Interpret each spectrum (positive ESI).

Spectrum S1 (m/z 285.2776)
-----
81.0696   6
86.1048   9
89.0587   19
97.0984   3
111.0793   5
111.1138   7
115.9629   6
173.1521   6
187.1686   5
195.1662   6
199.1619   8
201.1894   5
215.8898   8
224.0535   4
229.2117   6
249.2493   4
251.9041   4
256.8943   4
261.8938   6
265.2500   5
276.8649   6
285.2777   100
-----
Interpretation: Ion C18H37O2+, likely [M+H]+ of C18H36O2; structure open. Observed at 11.2 min.

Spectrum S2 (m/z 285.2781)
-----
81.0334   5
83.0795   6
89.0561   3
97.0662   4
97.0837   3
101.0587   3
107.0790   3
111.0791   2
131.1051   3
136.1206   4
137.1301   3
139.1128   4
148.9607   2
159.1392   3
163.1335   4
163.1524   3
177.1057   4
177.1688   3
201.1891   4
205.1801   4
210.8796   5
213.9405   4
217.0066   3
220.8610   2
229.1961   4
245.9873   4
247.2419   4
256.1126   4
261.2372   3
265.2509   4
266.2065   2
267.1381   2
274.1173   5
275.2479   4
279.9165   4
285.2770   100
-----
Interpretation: Best ion formula, uncertain: C18H37O2+. Observed at 11.3 min.

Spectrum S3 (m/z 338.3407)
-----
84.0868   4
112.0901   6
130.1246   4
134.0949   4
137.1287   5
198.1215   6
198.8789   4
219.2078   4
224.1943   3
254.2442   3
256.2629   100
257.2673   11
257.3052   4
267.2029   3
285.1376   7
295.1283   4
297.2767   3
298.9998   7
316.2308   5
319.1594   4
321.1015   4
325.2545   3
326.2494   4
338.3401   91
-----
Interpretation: Best ion formula, uncertain: C22H44NO+. Observed at 11.3 min.

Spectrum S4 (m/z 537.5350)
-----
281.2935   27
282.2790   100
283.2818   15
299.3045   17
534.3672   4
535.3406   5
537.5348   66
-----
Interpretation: Best ion formula, uncertain: C34H69N2O2+. This spectrum alone may not be enough to confirm it. Observed at 11.4 min.

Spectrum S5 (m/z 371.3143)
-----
101.0572   15
111.0423   15 (C6H7O2+)
113.1303   3
129.0532   100 (C6H9O3+)
130.0569   4
147.0637   41 (C6H11O4+)
148.0604   4
241.1794   12
242.1831   5
259.1914   8
260.1908   4
371.3184   5
-----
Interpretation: [M+H]+ of C22H42O4, probably Di(2-ethylhexyl) adipate, CCCCC(CC)COC(=O)CCCCC(=O)OCC(CC)CCCC. Likely class: Fatty Acyls. A better scan would help confirm this. Observed at 11.4 min.
Ranked candidates for C22H42O4 [M+H]+: 0.70 Di(2-ethylhexyl) adipate, CCCCC(CC)COC(=O)CCCCC(=O)OCC(CC)CCCC | 0.06 Dioctyl adipate, CCCCCCCCOC(=O)CCCCC(=O)OCCCCCCCC | 0.24 something else

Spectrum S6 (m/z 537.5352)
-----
281.2963   11
282.2780   100 (C18H36NO+)
283.2836   14
299.3080   16
300.3095   4
394.2998   4
537.5354   49 (precursor)
-----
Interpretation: Best ion formula, uncertain: C34H69N2O2+. This spectrum alone may not be enough to confirm it. Observed at 11.4 min.
Ranked candidates for C34H68N2O2 [M+H]+: 0.42 N-[2-(hexadecanoylamino)ethyl]hexadecanamide, CCCCCCCCCCCCCCCC(=O)NCCNC(=O)CCCCCCCCCCCCCCC | 0.58 something else

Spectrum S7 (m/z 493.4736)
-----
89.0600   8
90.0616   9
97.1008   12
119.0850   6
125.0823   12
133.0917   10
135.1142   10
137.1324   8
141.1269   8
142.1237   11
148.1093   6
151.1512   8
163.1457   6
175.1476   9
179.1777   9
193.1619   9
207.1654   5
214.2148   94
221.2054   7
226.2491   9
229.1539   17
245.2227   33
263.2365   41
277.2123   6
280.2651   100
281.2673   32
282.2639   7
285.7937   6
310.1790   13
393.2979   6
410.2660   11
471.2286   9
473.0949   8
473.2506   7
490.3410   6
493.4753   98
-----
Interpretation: By mass alone: 141.1269 C9H17O+, 119.0850 C9H11+, 97.1008 C7H13+. Formula: undetermined. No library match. Observed at 11.4 min.

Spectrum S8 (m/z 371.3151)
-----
101.0573   15
111.0424   15 (C6H7O2+)
113.1334   5
129.0536   100 (C6H9O3+)
130.0555   4
131.0556   3
147.0639   50 (C6H11O4+)
241.1823   9
242.1806   3
259.1932   14
371.3133   7 (precursor)
-----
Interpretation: [M+H]+ of C22H42O4; best candidate, uncertain: Di(2-ethylhexyl) adipate, CCCCC(CC)COC(=O)CCCCC(=O)OCC(CC)CCCC. A better scan would help confirm this. Observed at 11.5 min.
Ranked candidates for C22H42O4 [M+H]+: 0.69 Di(2-ethylhexyl) adipate, CCCCC(CC)COC(=O)CCCCC(=O)OCC(CC)CCCC | 0.06 Dioctyl adipate, CCCCCCCCOC(=O)CCCCC(=O)OCCCCCCCC | 0.25 something else

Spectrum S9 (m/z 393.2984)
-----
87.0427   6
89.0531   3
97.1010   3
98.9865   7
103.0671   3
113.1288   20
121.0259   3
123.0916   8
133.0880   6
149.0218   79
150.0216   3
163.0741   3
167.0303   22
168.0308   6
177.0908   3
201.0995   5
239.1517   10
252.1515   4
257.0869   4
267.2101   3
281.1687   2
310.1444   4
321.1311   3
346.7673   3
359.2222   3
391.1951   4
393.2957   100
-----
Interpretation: Best ion formula, uncertain: C22H42NaO4+. A better scan would help confirm this. Observed at 11.5 min.

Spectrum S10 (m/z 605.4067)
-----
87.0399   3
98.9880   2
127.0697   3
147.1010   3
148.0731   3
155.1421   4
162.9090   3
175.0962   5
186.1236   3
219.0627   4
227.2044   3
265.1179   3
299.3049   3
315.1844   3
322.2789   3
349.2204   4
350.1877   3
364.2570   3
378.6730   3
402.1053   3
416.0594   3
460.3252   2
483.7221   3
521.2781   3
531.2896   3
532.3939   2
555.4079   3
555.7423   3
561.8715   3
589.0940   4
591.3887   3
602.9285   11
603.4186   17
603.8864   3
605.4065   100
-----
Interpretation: By mass alone: 155.1421 C10H19O+, 147.1010 C7H15O3+. Formula: undetermined. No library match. Observed at 11.5 min.

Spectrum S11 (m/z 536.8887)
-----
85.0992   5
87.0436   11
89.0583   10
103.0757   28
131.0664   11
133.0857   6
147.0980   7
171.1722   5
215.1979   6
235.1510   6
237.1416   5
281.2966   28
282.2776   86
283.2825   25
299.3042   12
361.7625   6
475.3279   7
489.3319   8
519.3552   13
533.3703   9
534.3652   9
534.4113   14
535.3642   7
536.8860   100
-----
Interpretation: By mass alone: 133.0857 C6H13O3+, 87.0436 C4H7O2+. Formula: undetermined. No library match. Observed at 11.6 min.

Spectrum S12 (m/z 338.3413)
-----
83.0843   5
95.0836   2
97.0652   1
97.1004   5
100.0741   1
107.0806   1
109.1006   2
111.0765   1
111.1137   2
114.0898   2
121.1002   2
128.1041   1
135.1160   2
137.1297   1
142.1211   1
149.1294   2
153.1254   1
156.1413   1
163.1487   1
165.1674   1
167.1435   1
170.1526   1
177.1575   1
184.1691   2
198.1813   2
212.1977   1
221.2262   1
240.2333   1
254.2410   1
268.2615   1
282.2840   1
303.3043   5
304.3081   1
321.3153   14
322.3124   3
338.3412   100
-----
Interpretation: Ion formula C22H44NO+; adduct and structure open. A better scan would help confirm this. Observed at 11.6 min.

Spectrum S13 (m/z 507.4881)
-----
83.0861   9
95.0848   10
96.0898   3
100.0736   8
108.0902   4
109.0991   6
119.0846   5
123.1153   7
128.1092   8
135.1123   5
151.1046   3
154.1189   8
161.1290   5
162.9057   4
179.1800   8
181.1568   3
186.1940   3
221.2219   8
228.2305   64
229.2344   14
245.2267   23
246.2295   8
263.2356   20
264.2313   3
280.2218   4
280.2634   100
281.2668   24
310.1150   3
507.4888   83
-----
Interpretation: By mass alone: 123.1153 C9H15+, 119.0846 C9H11+, 95.0848 C7H11+. Formula: undetermined. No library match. Observed at 11.7 min.

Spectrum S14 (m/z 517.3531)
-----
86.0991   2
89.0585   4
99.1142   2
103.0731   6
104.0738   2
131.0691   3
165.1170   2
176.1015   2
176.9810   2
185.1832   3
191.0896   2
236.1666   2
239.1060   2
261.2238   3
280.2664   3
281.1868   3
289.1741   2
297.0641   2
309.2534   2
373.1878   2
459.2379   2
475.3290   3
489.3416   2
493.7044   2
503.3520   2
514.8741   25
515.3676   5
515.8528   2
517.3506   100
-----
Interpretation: By mass alone: 131.0691 C6H11O3+, 89.0585 C4H9O2+. Formula: undetermined. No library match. Observed at 11.7 min.

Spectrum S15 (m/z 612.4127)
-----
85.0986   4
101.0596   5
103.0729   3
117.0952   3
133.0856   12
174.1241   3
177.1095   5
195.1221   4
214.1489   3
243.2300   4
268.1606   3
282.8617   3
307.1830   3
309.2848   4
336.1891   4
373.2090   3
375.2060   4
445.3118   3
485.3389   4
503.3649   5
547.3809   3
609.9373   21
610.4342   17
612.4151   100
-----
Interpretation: By mass alone: 133.0856 C6H13O3+, 101.0596 C5H9O2+. Often a marker: 133.0856 (polyethylene glycol unit); isomers are possible. Formula: undetermined. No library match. Observed at 11.8 min.

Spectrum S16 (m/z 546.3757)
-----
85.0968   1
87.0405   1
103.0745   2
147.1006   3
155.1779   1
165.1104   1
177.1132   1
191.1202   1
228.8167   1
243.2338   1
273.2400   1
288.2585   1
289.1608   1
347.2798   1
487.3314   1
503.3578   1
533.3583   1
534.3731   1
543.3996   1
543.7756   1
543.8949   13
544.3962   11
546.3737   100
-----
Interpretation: By mass alone: 155.1779 C11H23+, 147.1006 C7H15O3+, 103.0745 C5H11O2+. Formula: undetermined. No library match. Observed at 11.9 min.

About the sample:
Acquired on: maXis
Study design: Standards and controls accompanying a study of the metabolome of Belizean sediment. The runs include pure compound standards, a resin blank and sediment extracts made with different solvents.
Run type: blank
Method: maXis
Project: Standards and Controls Relating to Belizean Sediment Metabolome Analysis
